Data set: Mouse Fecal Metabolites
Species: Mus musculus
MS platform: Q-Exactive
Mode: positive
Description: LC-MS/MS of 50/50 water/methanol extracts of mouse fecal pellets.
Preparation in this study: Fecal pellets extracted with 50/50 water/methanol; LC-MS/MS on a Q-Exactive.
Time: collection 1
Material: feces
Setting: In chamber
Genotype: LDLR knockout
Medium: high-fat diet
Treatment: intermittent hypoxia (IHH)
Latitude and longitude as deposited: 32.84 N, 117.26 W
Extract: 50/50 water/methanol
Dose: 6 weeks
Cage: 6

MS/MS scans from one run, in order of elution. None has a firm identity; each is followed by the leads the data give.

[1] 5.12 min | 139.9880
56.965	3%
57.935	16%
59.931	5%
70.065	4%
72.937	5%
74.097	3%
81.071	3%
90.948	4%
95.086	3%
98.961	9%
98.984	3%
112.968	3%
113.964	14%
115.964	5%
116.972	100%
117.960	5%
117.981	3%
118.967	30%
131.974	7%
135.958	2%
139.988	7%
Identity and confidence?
Reads as inorganic or metal-containing ion.

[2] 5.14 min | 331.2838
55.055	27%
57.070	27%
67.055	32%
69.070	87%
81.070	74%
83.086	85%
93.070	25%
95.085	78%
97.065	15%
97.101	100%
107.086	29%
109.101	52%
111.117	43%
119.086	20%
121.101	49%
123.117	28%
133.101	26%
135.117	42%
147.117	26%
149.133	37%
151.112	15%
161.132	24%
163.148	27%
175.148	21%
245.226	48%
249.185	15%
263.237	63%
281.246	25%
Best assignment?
Tentatively methyl 10,18-dihydroxyoctadecanoate, COC(=O)CCCCCCCCC(O)CCCCCCCCO or a related isomer (C19H38O4, [M+H]+). Class: Fatty Acyls.
Fragment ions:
- 55.055 C4H7+
- 57.070 C4H9+
- 67.055 C5H7+
- 69.070 C5H9+
- 81.070 C6H9+
- 83.086 C6H11+
- 93.070 C7H9+
- 95.085 C7H11+
- 97.065 C6H9O+
- 97.101 C7H13+
- 107.086 C8H11+
- 109.101 C8H13+
- 111.117 C8H15+
- 119.086 C9H11+
- 123.117 C9H15+
- 133.101 C10H13+
- 135.117 C10H15+
- 147.117 C11H15+
- 149.133 C11H17+
- 151.112 C10H15O+
- 161.132 C12H17+
- 163.148 C12H19+
- 175.148 C13H19+
- 245.226 C18H29+
- 263.237 C18H31O+
- 281.246 C18H33O2+
Ranked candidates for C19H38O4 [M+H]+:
- methyl 9,18-dihydroxyoctadecanoate, COC(=O)CCCCCCCC(O)CCCCCCCCCO: 0.18
- methyl 10,18-dihydroxyoctadecanoate, COC(=O)CCCCCCCCC(O)CCCCCCCCO: 0.16
- methyl 9,10-dihydroxyoctadecanoate, CCCCCCCCC(O)C(O)CCCCCCCC(=O)OC: 0.04
- something else: 0.62

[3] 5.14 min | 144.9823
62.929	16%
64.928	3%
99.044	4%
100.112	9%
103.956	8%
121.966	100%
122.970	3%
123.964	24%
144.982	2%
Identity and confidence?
Reads as inorganic or metal-containing ion.

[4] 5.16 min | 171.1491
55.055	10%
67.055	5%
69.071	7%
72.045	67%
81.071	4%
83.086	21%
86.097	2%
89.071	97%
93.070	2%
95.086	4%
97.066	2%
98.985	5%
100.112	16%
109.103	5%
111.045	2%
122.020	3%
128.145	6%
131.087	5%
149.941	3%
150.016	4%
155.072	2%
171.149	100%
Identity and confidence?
[M+H]+ of C9H18N2O; best candidate, uncertain: 3-Cyclohexyl-1,1-dimethylurea, CN(C)C(=O)NC1CCCCC1.
Fragment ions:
- 55.055 C4H7+
- 67.055 C5H7+
- 69.071 C5H9+
- 72.045 C3H6NO+
- 81.071 C6H9+
- 83.086 C6H11+
- 89.071 C3H9N2O+
- 100.112 C6H14N+
- 109.103 C8H13+
- 171.149 C9H19N2O+ (precursor)
Ranked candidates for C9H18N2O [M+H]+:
- 3-Cyclohexyl-1,1-dimethylurea, CN(C)C(=O)NC1CCCCC1: 0.63
- something else: 0.37

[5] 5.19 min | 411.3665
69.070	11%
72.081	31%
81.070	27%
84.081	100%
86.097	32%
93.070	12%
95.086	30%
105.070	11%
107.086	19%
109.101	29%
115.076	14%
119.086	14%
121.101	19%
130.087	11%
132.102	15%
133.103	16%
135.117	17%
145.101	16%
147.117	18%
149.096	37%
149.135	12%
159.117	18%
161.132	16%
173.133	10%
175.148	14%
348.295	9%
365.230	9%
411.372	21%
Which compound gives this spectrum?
Small ions: 173.133 C13H17+, 161.132 C12H17+, 159.117 C12H15+, 147.117 C11H15+, 145.101 C11H13+, 135.117 C10H15+, 119.086 C9H11+, 109.101 C8H13+, 107.086 C8H11+, 105.070 C8H9+, 95.086 C7H11+, 93.070 C7H9+, 86.097 C5H12N+, 84.081 C5H10N+, 81.070 C6H9+, 72.081 C4H10N+, 69.070 C5H9+. Commonly read as 86.097 (leucine or isoleucine immonium), 84.081 (lysine or pipecolate immonium), though other structures fit. No confident formula. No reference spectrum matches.

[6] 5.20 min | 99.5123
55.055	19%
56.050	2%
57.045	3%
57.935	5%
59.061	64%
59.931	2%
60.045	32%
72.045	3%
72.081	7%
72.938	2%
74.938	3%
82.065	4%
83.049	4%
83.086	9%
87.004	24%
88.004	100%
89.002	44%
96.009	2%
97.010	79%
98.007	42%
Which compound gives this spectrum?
No confident formula. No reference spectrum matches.

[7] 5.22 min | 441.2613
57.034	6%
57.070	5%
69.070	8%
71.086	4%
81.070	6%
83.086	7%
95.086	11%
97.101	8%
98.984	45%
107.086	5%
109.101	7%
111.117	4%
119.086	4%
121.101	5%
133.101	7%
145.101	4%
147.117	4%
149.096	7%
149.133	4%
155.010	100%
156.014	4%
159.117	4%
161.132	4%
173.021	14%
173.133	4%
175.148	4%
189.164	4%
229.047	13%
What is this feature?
A weak lead: LPG O-14:1, C20H41O8P, [M+H]+.
Fragment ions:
- 57.034 C3H5O+
- 57.070 C4H9+
- 69.070 C5H9+
- 81.070 C6H9+
- 83.086 C6H11+
- 95.086 C7H11+
- 97.101 C7H13+
- 98.984 H4O4P+
- 107.086 C8H11+
- 109.101 C8H13+
- 111.117 C8H15+
- 119.086 C9H11+
- 133.101 C10H13+
- 149.096 C10H13O+
- 155.010 C3H8O5P+
- 173.021 C3H10O6P+
- 229.047 C6H14O7P+

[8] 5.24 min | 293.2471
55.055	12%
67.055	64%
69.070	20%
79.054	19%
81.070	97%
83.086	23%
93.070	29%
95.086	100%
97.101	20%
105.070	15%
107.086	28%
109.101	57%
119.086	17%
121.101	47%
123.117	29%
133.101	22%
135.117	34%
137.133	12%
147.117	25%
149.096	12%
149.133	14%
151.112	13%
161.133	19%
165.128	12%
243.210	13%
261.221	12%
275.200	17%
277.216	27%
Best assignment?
A weak lead: FA 18:3 methyl ester, C19H32O2, [M+H]+.
Fragment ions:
- 55.055 C4H7+
- 67.055 C5H7+
- 69.070 C5H9+
- 79.054 C6H7+
- 81.070 C6H9+
- 83.086 C6H11+
- 93.070 C7H9+
- 95.086 C7H11+
- 97.101 C7H13+
- 105.070 C8H9+
- 107.086 C8H11+
- 109.101 C8H13+
- 119.086 C9H11+
- 123.117 C9H15+
- 133.101 C10H13+
- 135.117 C10H15+
- 137.133 C10H17+
- 147.117 C11H15+
- 149.096 C10H13O+
- 149.133 C11H17+
- 151.112 C10H15O+
- 161.133 C12H17+
- 165.128 C11H17O+
- 243.210 C18H27+
- 261.221 C18H29O+
- 277.216 C18H29O2+

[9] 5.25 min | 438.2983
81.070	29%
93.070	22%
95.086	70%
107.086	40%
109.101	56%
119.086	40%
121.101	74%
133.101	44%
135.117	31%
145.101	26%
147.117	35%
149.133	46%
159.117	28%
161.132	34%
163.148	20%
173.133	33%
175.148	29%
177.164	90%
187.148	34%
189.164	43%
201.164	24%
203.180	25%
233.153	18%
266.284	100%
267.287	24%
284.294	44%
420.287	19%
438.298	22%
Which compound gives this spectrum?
Ion formula probably C28H40NO3+.
Fragment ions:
- 81.070 C6H9+
- 93.070 C7H9+
- 95.086 C7H11+
- 107.086 C8H11+
- 109.101 C8H13+
- 119.086 C9H11+
- 133.101 C10H13+
- 135.117 C10H15+
- 145.101 C11H13+
- 147.117 C11H15+
- 149.133 C11H17+
- 159.117 C12H15+
- 161.132 C12H17+
- 163.148 C12H19+
- 173.133 C13H17+
- 175.148 C13H19+
- 177.164 C13H21+
- 187.148 C14H19+
- 189.164 C14H21+
- 201.164 C15H21+
- 203.180 C15H23+
- 233.153 C15H21O2+
- 420.287 C28H38NO2+
- 438.298 C28H40NO3+ (precursor)

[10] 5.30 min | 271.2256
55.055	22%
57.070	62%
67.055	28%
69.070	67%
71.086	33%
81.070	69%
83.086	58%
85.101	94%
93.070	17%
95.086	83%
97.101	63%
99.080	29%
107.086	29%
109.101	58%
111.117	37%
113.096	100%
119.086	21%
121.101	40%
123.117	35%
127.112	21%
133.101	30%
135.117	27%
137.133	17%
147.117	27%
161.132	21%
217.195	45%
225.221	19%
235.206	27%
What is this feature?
Mass differences fit 2 H2O to 235.206, CH2O2 to 225.221, 3 H2O to 217.195. Small ions: 137.133 C10H17+, 123.117 C9H15+, 111.117 C8H15+, 109.101 C8H13+, 97.101 C7H13+, 95.086 C7H11+, 85.101 C6H13+, 83.086 C6H11+, 81.070 C6H9+, 71.086 C5H11+, 69.070 C5H9+, 67.055 C5H7+, 57.070 C4H9+, 55.055 C4H7+. No confident formula. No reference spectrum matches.

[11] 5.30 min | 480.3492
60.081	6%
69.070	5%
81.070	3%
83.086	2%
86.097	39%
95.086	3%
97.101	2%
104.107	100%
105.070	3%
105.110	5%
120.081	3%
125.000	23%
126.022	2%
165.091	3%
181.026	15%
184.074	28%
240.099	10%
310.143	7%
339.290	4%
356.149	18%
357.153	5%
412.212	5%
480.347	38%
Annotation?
Ion formula probably C24H51NO6P+. This scan alone may not settle the call.
Fragment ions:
- 60.081 C3H10N+
- 69.070 C5H9+
- 86.097 C5H12N+
- 104.107 C5H14NO+
- 125.000 C2H6O4P+
- 181.026 C5H10O5P+
- 184.074 C5H15NO4P+
- 240.099 C8H19NO5P+
- 310.143 C12H25NO6P+
- 480.347 C24H51NO6P+ (precursor)

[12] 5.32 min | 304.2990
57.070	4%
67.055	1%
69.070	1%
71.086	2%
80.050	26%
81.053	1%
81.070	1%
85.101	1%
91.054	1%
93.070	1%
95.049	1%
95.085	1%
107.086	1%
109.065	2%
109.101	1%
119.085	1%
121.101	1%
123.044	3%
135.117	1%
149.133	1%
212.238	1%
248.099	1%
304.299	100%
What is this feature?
[M]+ of C21H38N; probably Cetylpyridinium, CCCCCCCCCCCCCCCC[n+]1ccccc1 or a near isomer. This scan alone may not settle the call.
Fragment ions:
- 57.070 C4H9+
- 71.086 C5H11+
- 80.050 C5H6N+
- 81.070 C6H9+
- 85.101 C6H13+
- 91.054 C7H7+
- 95.085 C7H11+
- 304.299 C21H38N+ (precursor)
Ranked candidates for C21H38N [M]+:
- Cetylpyridinium, CCCCCCCCCCCCCCCC[n+]1ccccc1: 0.76
- something else: 0.24

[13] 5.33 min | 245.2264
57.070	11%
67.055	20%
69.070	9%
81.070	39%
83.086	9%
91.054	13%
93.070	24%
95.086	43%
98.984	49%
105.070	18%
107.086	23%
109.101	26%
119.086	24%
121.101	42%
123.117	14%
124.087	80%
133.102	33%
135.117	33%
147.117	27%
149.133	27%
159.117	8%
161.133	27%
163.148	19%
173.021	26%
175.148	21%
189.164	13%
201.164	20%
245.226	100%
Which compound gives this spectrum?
Ion formula probably C18H29+.
Fragment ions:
- 57.070 C4H9+
- 67.055 C5H7+
- 69.070 C5H9+
- 81.070 C6H9+
- 83.086 C6H11+
- 91.054 C7H7+
- 93.070 C7H9+
- 95.086 C7H11+
- 105.070 C8H9+
- 107.086 C8H11+
- 109.101 C8H13+
- 119.086 C9H11+
- 123.117 C9H15+
- 133.102 C10H13+
- 135.117 C10H15+
- 147.117 C11H15+
- 149.133 C11H17+
- 159.117 C12H15+
- 161.133 C12H17+
- 163.148 C12H19+
- 175.148 C13H19+
- 189.164 C14H21+
- 201.164 C15H21+
- 245.226 C18H29+ (precursor)

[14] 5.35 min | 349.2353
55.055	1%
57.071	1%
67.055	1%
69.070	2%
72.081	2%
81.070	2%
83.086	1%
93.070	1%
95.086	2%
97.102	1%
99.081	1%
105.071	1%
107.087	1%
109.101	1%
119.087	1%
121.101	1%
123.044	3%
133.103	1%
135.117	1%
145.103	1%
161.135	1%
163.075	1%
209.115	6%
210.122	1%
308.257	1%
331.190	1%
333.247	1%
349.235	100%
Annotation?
Composition C21H33O4+; not identified further. This scan alone may not settle the call.
Fragment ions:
- 55.055 C4H7+
- 57.071 C4H9+
- 67.055 C5H7+
- 69.070 C5H9+
- 81.070 C6H9+
- 83.086 C6H11+
- 93.070 C7H9+
- 95.086 C7H11+
- 97.102 C7H13+
- 99.081 C6H11O+
- 105.071 C8H9+
- 107.087 C8H11+
- 109.101 C8H13+
- 123.044 C7H7O2+
- 135.117 C10H15+
- 163.075 C10H11O2+
- 349.235 C21H33O4+ (precursor)

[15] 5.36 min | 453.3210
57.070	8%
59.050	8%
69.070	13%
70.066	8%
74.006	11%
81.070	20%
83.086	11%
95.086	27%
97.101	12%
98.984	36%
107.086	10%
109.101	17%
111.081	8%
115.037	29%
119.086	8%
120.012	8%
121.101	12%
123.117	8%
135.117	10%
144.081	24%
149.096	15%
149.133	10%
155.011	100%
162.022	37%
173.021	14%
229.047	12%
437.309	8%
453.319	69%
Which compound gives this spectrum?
Ion formula probably C24H46NaO6+. This scan alone may not settle the call.
Fragment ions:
- 57.070 C4H9+
- 59.050 C3H7O+
- 69.070 C5H9+
- 81.070 C6H9+
- 83.086 C6H11+
- 95.086 C7H11+
- 97.101 C7H13+
- 107.086 C8H11+
- 109.101 C8H13+
- 111.081 C7H11O+
- 115.037 C3H8NaO3+
- 119.086 C9H11+
- 123.117 C9H15+
- 135.117 C10H15+
- 149.096 C10H13O+
- 149.133 C11H17+
- 453.319 C24H46NaO6+ (precursor)
